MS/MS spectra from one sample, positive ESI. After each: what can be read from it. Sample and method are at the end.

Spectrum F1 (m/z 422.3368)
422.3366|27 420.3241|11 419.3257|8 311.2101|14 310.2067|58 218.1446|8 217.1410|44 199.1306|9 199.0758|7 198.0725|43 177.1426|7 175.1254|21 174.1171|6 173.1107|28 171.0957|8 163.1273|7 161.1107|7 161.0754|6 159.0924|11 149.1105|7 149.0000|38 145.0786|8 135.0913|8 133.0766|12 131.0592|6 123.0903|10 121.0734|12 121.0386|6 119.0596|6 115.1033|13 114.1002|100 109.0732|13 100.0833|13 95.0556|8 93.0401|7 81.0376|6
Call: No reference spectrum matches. Formula: undetermined. Fragments with one fitting formula: 135.0913 C8H11N2+, 133.0766 C8H9N2+. Elutes at 6.3 min.

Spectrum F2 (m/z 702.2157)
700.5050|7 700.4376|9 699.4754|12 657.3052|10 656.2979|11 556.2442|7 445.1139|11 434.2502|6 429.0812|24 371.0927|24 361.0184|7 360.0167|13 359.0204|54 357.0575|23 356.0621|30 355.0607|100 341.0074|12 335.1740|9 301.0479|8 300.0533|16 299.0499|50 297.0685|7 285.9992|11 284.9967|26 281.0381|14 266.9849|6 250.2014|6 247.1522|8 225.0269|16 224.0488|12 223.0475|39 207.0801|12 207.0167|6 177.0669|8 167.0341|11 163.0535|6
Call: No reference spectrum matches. Candidate ion formulas, none certain: C32H36N3O15+ 0.20. Elutes at 6.3 min.

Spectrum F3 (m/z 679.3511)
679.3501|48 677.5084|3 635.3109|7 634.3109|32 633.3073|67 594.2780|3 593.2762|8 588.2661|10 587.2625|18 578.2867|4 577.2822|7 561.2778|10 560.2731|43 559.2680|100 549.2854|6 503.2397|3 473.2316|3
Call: Ion formula probably C40H47N4O6+. Estimated probability 0.58. Elutes at 6.3 min.
Annotated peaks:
  m/z 679.3501 precursor
  m/z 633.3073 C38H41N4O5+ (C2H6O lost)
  m/z 593.2762 C35H37N4O5+ (C5H10O lost)
  m/z 559.2680 C32H37N3O6+•
  m/z 549.2854 C34H37N4O3+ (C6H10O3 lost)

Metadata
Species: Lyngbya sp.
Instrument: impact HD
Run details: latitude and longitude as deposited: 10.26 S, 150.77 E; setting: Papua New Guinea; shrimp association: shrimp; extract: dichloromethane-methanol (2:1); material: cyanobacterial biomass
Study: Moorena bouillonii extracts
MassIVE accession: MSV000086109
